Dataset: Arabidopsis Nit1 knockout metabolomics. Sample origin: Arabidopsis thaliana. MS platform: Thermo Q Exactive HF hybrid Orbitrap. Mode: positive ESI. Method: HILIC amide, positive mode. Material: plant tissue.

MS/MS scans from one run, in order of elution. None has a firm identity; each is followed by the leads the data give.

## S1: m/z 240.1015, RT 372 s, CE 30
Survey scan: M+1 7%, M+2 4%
196.064 100 C6H14NO4S+ loss of CH4N2
240.102 34 precursor
Ion formula probably C7H18N3O4S+. (p = 0.54)

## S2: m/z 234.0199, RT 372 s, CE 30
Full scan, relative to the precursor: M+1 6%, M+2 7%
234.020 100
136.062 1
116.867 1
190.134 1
Ion formula C6H13KNO4S+; adduct and structure open. Another ion of the same compound would help confirm this.

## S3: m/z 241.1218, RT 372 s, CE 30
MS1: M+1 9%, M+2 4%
196.064 100 C6H14NO4S+ loss of C2H7N
Ion formula probably C8H21N2O4S+. This scan alone may not settle the call. (p = 0.76)

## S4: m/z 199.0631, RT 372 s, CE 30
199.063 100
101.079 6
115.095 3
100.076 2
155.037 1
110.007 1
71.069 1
Ion formula C6H13FNO3S+; adduct and structure open. What was isolated is the M+1 isotope of that ion.

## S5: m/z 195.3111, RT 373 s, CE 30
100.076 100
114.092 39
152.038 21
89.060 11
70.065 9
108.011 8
No annotation.

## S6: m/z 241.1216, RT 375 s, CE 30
196.064 100 C6H14NO4S+ loss of C2H7N
Ion formula C8H21N2O4S+; adduct and structure open. This scan alone may not settle the call. (p = 0.92)

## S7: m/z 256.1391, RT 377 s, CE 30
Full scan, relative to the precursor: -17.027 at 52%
85.028 100 C4H5O2+
145.050 84 C6H9O4+
127.039 37 C6H7O3+
163.060 29 C6H11O5+ loss of C3H11NO2
97.028 20 C5H5O2+
59.061 19
91.039 10 C3H7O3+
239.112 7 C9H19O7+ loss of NH3
69.034 7 C4H5O+
109.029 6 C6H5O2+
61.029 6 C2H5O2+
[M+NH4]+ of C9H18O7; a weak lead is 2-Hydroxypropyl beta-D-glucopyranoside, CC(O)COC1OC(CO)C(O)C(O)C1O or something close to it. Likely class: Organooxygen compounds. (p = 0.54).
Structure candidates for C9H18O7 [M+NH4]+, most likely first: 2-Hydroxypropyl beta-D-glucopyranoside, CC(O)COC1OC(CO)C(O)C(O)C1O (24%); something else (76%)

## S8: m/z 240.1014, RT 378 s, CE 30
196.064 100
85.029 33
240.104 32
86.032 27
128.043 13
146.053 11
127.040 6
Low-mass fragments fit 85.029 C4H5O2+. Ranked ion formulas (unconfirmed): C7H18N3O4S+, score 0.19.

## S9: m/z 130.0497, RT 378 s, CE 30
84.044 100 C4H6NO+ loss of CH2O2
130.050 18 precursor
C5H8NO3+; most likely C5H7NO3 as [M+H]+. No structure assigned. (p = 0.71).
Structure candidates for C5H7NO3 [M+H]+, most likely first: Pyroglutamic acid, O=C1CCC(C(=O)O)N1 (11%); something else (89%)

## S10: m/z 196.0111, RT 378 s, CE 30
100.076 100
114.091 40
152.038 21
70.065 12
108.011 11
Unassigned. The spectrum may be mixed.

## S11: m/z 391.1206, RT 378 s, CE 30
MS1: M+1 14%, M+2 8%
196.064 100 C6H14NO4S+
Ion formula probably C12H27N2O8S2+. (p = 0.85)

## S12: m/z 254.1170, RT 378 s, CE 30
59.061 100 C2H7N2+
Ion formula probably C8H20N3O4S+. This scan alone may not settle the call. (p = 0.79)

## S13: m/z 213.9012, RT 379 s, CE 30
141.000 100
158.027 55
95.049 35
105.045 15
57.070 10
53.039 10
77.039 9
No annotation.

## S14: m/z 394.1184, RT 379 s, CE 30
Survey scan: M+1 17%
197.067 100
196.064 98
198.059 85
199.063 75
No confident match or formula.

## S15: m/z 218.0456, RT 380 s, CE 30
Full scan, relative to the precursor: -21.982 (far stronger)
218.046 100 precursor
114.092 2 C6H12NO+
214.945 1
[M+Na]+ of C6H13NO4S; probably MES, O=S(=O)(O)CCN1CCOCC1 or a near isomer. This scan alone may not settle the call. (p = 0.73).
Structure candidates for C6H13NO4S [M+Na]+, most likely first: MES, O=S(=O)(O)CCN1CCOCC1 (16%); something else (84%)

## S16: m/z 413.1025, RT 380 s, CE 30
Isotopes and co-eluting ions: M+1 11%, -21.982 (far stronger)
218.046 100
[2M+Na]+ of C6H13NO4S; probably MES, O=S(=O)(O)CCN1CCOCC1 or a near isomer. Another ion of the same compound would help confirm this. (p = 0.73)

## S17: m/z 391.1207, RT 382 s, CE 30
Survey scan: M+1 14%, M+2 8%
196.064 100 C6H14NO4S+
[2M+H]+ of C6H13NO4S, probably MES, O=S(=O)(O)CCN1CCOCC1. Another ion of the same compound would help confirm this. (p = 0.86)

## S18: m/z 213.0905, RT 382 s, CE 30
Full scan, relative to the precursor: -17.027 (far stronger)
196.064 100 C9H11ClN3+ loss of NH3
141.000 6
122.061 5
128.942 5
154.085 5
Ion formula probably C9H14ClN4+. (p = 0.54)

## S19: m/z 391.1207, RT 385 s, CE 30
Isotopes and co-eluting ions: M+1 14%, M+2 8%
196.064 100 C6H14NO4S+
[2M+H]+ of C6H13NO4S, probably MES, O=S(=O)(O)CCN1CCOCC1. Another ion of the same compound would help confirm this. (p = 0.87)

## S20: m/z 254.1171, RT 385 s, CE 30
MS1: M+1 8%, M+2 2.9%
59.061 100 C2H7N2+
Ion formula probably C8H20N3O4S+. This scan alone may not settle the call. (p = 0.79)

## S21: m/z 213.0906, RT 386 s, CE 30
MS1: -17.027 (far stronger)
196.064 100 C6H14NO4S+ loss of NH3
70.065 40 C4H8N+
141.001 15
112.087 6
127.039 6
158.027 5
Ion formula C6H17N2O4S+; adduct and structure open. This scan alone may not settle the call. (p = 0.95).
Structure candidates for C6H13NO4S [M+NH4]+, most likely first: MES, O=S(=O)(O)CCN1CCOCC1 (29%); something else (71%)

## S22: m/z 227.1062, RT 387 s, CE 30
196.064 100 C6H14NO4S+ loss of CH5N
95.013 5 C5H3O2+
Tentatively 3[N-Morpholino]propane sulfonic acid, O=S(=O)(O)CCCN1CCOCC1 (C7H15NO4S, [M+NH4]+). Another ion of the same compound would help confirm this. (p = 0.51)

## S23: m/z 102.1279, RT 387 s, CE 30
102.128 100 precursor
74.097 18 C4H12N+ loss of C2H4
58.065 10 C3H8N+ loss of C3H8
56.050 4
72.081 4 C4H10N+ loss of C2H6
85.028 3
74.060 2
60.045 2
84.044 1
Tentatively Triethylamine, CCN(CC)CC (C6H15N, [M+H]+). (p = 0.52).
Structure candidates for C6H15N [M+H]+, most likely first: Triethylamine, CCN(CC)CC (52%); something else (48%)

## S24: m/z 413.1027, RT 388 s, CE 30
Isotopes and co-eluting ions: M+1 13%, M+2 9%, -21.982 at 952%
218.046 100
[2M+Na]+ of C6H13NO4S; a weak lead is MES, O=S(=O)(O)CCN1CCOCC1 or something close to it. Another ion of the same compound would help confirm this. (p = 0.64)

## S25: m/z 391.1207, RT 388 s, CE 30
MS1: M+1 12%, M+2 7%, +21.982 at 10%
196.064 100 C6H14NO4S+
[2M+H]+ of C6H13NO4S, probably MES, O=S(=O)(O)CCN1CCOCC1. Another ion of the same compound would help confirm this. (p = 0.87)

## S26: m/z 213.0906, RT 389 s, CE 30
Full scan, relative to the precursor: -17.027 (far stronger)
70.065 100 C4H8N+
196.064 56 C6H14NO4S+ loss of NH3
167.101 24
141.000 12
112.087 11
154.086 10
196.117 5
158.026 5
95.049 5 C6H7O+
127.039 4
Ion formula probably C6H17N2O4S+. This scan alone may not settle the call. (p = 0.83).
Structure candidates, most likely first: MES, O=S(=O)(O)CCN1CCOCC1 as [M+NH4]+ (26%); NCCC(O)CNCCS(=O)(=O)O as [M+H]+ (in silico) (3%); NCCCNCC(O)CS(=O)(=O)O as [M+H]+ (in silico) (3%); something else (68%)

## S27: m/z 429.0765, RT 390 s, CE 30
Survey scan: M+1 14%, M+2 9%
234.020 100 C6H13KNO4S+
213.141 7 C11H21N2S+
Ion formula probably C12H26KN2O8S2+. Another ion of the same compound would help confirm this. (p = 0.84)

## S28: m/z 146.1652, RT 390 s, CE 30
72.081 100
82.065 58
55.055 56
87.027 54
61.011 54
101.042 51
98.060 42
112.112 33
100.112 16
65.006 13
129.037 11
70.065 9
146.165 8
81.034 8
[M+H]+ of C7H19N3; probably spermidine, NCCCCNCCCN or a near isomer. Some main peaks are unassigned, so the spectrum may be mixed. The spectrum may be mixed.

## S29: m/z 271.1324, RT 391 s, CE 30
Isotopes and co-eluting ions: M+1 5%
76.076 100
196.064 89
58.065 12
Ranked ion formulas (unconfirmed): C9H23N2O5S+, score 0.83. If right, neutral C9H22N2O5S, [M+H]+. If C9H23N2O5S+: main product ions: 196.064 C6H14NO4S+, 76.076 C3H10NO+, 58.065 C3H8N+.
